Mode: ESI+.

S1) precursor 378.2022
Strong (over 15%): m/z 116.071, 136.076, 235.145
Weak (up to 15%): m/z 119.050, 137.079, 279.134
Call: Likely Tyr-Val-Pro, CC(C)C(NC(=O)C(N)Cc1ccc(O)cc1)C(=O)N1CCCC1C(=O)O or a close isomer (C19H27N3O5, [M+H]+). Class: Carboxylic acids and derivatives. (p = 0.79). tR 1.9 min.
Annotated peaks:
279.134: C14H19N2O4+ loss of C5H9NO
235.145: C13H19N2O2+
136.076: C8H10NO+
119.050: C8H7O+
116.071: C5H10NO2+
Candidates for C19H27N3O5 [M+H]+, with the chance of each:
Tyr-Val-Pro, CC(C)C(NC(=O)C(N)Cc1ccc(O)cc1)C(=O)N1CCCC1C(=O)O (79%)
not listed (21%)

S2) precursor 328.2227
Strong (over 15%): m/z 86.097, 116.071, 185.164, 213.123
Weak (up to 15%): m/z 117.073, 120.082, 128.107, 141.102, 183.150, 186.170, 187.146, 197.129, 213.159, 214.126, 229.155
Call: Tentatively Ile-Val-Pro, CCC(C)C(N)C(=O)NC(C(=O)N1CCCC1C(=O)O)C(C)C or a related isomer (C16H29N3O4, [M+H]+). Class: Carboxylic acids and derivatives. (p = 0.50). tR 1.9 min.
Annotated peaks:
229.155: C11H21N2O3+ loss of C5H9NO
213.159: C11H21N2O2+
213.123: C10H17N2O3+
185.164: C10H21N2O+
183.150: C10H19N2O+
128.107: C7H14NO+
120.082: C8H10N+
116.071: C5H10NO2+
86.097: C5H12N+
Candidates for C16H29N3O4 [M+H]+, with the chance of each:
Leu-Val-Pro, CC(C)CC(N)C(=O)NC(C(=O)N1CCCC1C(=O)O)C(C)C (7%)
Val-Leu-Pro, CC(C)CC(NC(=O)C(N)C(C)C)C(=O)N1CCCC1C(=O)O (5%)
Ile-Val-Pro, CCC(C)C(N)C(=O)NC(C(=O)N1CCCC1C(=O)O)C(C)C (4%)
not listed (84%)

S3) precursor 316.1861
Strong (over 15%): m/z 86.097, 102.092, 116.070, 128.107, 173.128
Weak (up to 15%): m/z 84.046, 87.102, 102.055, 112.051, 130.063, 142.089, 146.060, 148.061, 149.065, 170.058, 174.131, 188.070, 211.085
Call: C14H26N3O5+; most likely C14H25N3O5 as [M+H]+. No structure assigned. A better scan would help confirm this. (p = 0.92). tR 1.9 min.
Annotated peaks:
188.070: C11H10NO2+
173.128: C8H17N2O2+
148.061: C5H10NO4+
146.060: C9H8NO+
128.107: C7H14NO+
116.070: C5H10NO2+
112.051: C4H6N3O+
102.092: C5H12NO+
102.055: C4H8NO2+
86.097: C5H12N+
84.046: C4H6NO+

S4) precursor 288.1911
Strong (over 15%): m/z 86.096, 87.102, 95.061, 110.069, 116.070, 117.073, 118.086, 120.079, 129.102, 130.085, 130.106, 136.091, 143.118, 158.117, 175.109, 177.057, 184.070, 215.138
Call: C13H26N3O4+; most likely C13H25N3O4 as [M+H]+. No structure assigned. Class: Polypeptides. A better scan would help confirm this. (p = 0.92). tR 1.9 min.
Annotated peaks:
215.138: C10H19N2O3+ loss of C3H7NO
175.109: C7H15N2O3+
158.117: C8H16NO2+
143.118: C7H15N2O+
130.085: C6H12NO2+
129.102: C6H13N2O+
118.086: C5H12NO2+
116.070: C5H10NO2+
95.061: C5H7N2+
86.096: C5H12N+
Candidates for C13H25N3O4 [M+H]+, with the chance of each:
Leu-Gly-Val, CC(C)CC(N)C(=O)NCC(=O)NC(C(=O)O)C(C)C (25%)
Ile-Gly-Val, CCC(C)C(N)C(=O)NCC(=O)NC(C(=O)O)C(C)C (15%)
not listed (60%)

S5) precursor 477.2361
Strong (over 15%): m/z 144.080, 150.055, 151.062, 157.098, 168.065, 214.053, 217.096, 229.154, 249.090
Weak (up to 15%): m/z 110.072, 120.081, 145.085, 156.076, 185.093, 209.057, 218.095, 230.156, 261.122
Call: C20H37N4O7S+; most likely C20H36N4O7S as [M+H]+. No structure assigned. Class: Polypeptides. A better scan would help confirm this. (p = 0.86). tR 2.0 min.
Annotated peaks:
229.154: C11H21N2O3+
217.096: C12H13N2O2+
214.053: C9H12NO3S+
185.093: C8H13N2O3+
168.065: C8H10NO3+
157.098: C7H13N2O2+
156.076: C6H10N3O2+
150.055: C8H8NO2+
144.080: C10H10N+
120.081: C8H10N+
110.072: C5H8N3+
Candidates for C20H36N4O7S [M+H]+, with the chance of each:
CCC(C)C(NC(=O)C1CCCN1C(=O)C(CCS(C)=O)NC(=O)C(N)C(C)O)C(=O)O (in silico) (7%)
CC(C)CC(NC(=O)C1CCCN1C(=O)C(CCS(C)=O)NC(=O)C(N)C(C)O)C(=O)O (in silico) (3%)
not listed (90%)

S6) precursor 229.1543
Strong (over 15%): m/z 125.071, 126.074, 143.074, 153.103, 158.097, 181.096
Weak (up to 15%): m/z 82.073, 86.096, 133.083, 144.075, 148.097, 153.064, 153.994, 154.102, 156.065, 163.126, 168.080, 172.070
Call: Best ion formula, uncertain: C11H21N2O3+. A better scan would help confirm this. (p = 0.76). tR 2.0 min.
Annotated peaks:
181.096: C9H13N2O2+ loss of C2H8O
158.097: C11H12N+ loss of H9NO3
156.065: C7H10NO3+ loss of C4H11N
153.103: C8H13N2O+ loss of C3H8O2
148.097: C6H14NO3+ loss of C5H7N
125.071: C6H9N2O+
86.096: C5H12N+

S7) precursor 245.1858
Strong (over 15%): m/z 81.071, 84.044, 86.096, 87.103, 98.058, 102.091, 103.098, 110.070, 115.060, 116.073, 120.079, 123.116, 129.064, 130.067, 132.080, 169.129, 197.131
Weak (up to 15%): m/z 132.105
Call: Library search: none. Formula candidates: C12H25N2O3+, score 0.24. Small ions: 86.096 C5H12N+, 81.071 C6H9+. tR 2.0 min.

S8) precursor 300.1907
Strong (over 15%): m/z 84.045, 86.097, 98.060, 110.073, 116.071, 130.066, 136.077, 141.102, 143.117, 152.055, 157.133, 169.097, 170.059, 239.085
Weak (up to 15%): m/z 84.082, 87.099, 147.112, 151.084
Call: Best ion formula, uncertain: C14H26N3O4+. (p = 0.62). tR 2.0 min.
Annotated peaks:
169.097: C8H13N2O2+
157.133: C8H17N2O+
147.112: C6H15N2O2+
143.117: C7H15N2O+
141.102: C7H13N2O+
136.077: C8H10NO+
130.066: C9H8N+
116.071: C5H10NO2+
98.060: C5H8NO+
86.097: C5H12N+
84.082: C5H10N+
84.045: C4H6NO+
Candidates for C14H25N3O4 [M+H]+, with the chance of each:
Leu-Ala-Pro, CC(C)CC(N)C(=O)NC(C)C(=O)N1CCCC1C(=O)O (29%)
Ala-Ile-Pro, CCC(C)C(NC(=O)C(C)N)C(=O)N1CCCC1C(=O)O (8%)
Ile-Ala-Pro, CCC(C)C(N)C(=O)NC(C)C(=O)N1CCCC1C(=O)O (7%)
Ala-Leu-Pro, CC(C)CC(NC(=O)C(C)N)C(=O)N1CCCC1C(=O)O (7%)
not listed (49%)

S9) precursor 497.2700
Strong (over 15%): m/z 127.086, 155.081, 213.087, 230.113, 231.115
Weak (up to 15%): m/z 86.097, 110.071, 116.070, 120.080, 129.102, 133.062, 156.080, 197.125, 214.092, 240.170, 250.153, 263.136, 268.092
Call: Tentatively CCC(C)C(NC(=O)C1CCCN1C(=O)CN)C(=O)N1CCCC1C(=O)NC(CC(N)=O)C(=O)O or a related isomer (C22H36N6O7, [M+H]+). Class: Polypeptides. (p = 0.52). tR 2.1 min.
Annotated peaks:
230.113: C9H16N3O4+
197.125: C5H17N4O4+
156.080: C11H10N+
155.081: C7H11N2O2+
133.062: C4H9N2O3+
129.102: C6H13N2O+
127.086: C6H11N2O+
120.080: C8H10N+
116.070: C5H10NO2+
110.071: C5H8N3+
86.097: C5H12N+
Candidates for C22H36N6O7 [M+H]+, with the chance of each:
CCC(C)C(NC(=O)C1CCCN1C(=O)CN)C(=O)N1CCCC1C(=O)NC(CC(N)=O)C(=O)O (30%)
CC(C)CC(NC(=O)C1CCCN1C(=O)CN)C(=O)N1CCCC1C(=O)NC(CC(N)=O)C(=O)O (in silico) (10%)
not listed (60%)

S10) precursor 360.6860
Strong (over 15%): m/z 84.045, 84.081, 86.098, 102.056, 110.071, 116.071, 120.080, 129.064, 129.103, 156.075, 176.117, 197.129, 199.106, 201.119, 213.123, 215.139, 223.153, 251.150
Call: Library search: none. Formula: undetermined. Small ions: 116.071 C5H10NO2+, 102.056 C4H8NO2+, 86.098 C5H12N+, 84.081 C5H10N+, 84.045 C4H6NO+. tR 2.1 min.

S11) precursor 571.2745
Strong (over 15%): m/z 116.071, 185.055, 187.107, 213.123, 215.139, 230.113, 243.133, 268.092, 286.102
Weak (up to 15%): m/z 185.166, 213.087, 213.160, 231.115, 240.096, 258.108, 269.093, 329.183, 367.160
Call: C24H39N6O10+; most likely C24H38N6O10 as [M+H]+. No structure assigned. A better scan would help confirm this. (p = 0.73). tR 2.1 min.
Annotated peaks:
258.108: C10H16N3O5+
230.113: C9H16N3O4+
215.139: C10H19N2O3+
213.160: C11H21N2O2+
213.123: C10H17N2O3+
187.107: C8H15N2O3+
185.166: C10H21N2O+
116.071: C5H10NO2+

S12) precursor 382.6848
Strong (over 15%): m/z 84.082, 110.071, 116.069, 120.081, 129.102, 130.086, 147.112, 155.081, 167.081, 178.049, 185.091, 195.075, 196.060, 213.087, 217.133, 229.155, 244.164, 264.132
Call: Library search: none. Formula: undetermined. Small ions: 84.082 C5H10N+. tR 2.1 min.

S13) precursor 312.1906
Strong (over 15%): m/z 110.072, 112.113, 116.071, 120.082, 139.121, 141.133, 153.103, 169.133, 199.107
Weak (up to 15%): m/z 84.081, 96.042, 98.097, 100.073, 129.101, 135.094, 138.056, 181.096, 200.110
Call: Best ion formula, uncertain: C15H26N3O4+. This spectrum alone may not be enough to confirm it. (p = 0.58). tR 2.2 min.
Annotated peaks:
199.107: C9H15N2O3+
181.096: C9H13N2O2+
169.133: C9H17N2O+
153.103: C8H13N2O+
139.121: C8H15N2+
138.056: C7H8NO2+
135.094: C8H11N2+
129.101: C6H13N2O+
120.082: C8H10N+
116.071: C5H10NO2+
112.113: C7H14N+
110.072: C5H8N3+
98.097: C6H12N+
84.081: C5H10N+

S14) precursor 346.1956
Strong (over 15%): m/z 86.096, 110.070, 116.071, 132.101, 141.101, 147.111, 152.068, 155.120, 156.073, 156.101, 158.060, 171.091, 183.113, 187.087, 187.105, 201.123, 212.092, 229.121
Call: C15H28N3O6+; most likely C15H27N3O6 as [M+H]+. No structure assigned. A better scan would help confirm this. (p = 0.82). tR 2.2 min.
Annotated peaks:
212.092: C10H14NO4+
201.123: C9H17N2O3+
187.087: C11H11N2O+
183.113: C9H15N2O2+
171.091: C11H11N2+
158.060: C10H8NO+
156.101: C8H14NO2+
155.120: C8H15N2O+
147.111: C6H15N2O2+
141.101: C7H13N2O+
132.101: C6H14NO2+
116.071: C5H10NO2+
110.070: C5H8N3+
86.096: C5H12N+
Candidates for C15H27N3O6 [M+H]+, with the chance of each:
Glu-Val-Val, CC(C)C(NC(=O)C(NC(=O)C(N)CCC(=O)O)C(C)C)C(=O)O (30%)
not listed (70%)

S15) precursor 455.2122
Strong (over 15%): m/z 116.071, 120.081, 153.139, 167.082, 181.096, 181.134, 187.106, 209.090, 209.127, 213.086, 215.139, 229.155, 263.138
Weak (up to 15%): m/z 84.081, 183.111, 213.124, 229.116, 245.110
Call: Best ion formula, uncertain: C20H31N4O8+. (p = 0.83). tR 2.2 min.
Annotated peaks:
229.155: C11H21N2O3+
215.139: C10H19N2O3+
213.124: C10H17N2O3+
213.086: C9H13N2O4+
209.127: C11H17N2O2+
187.106: C8H15N2O3+
181.134: C10H17N2O+
181.096: C9H13N2O2+
167.082: C8H11N2O2+
153.139: C9H17N2+
120.081: C8H10N+
116.071: C5H10NO2+
84.081: C5H10N+
Candidates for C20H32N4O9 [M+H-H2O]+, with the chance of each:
CC(C)C(NC(=O)C1CCCN1C(=O)C(CCC(=O)O)NC(=O)C(N)CCC(=O)O)C(=O)O (in silico) (14%)
not listed (86%)

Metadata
Source given for the study: environmental samples
MS platform: maXis
Preparation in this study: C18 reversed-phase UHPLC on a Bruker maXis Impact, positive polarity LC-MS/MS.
Setting: cave
Material: bacterial isolate
Study: Cave Bacteria Metabolic Profiling
Repository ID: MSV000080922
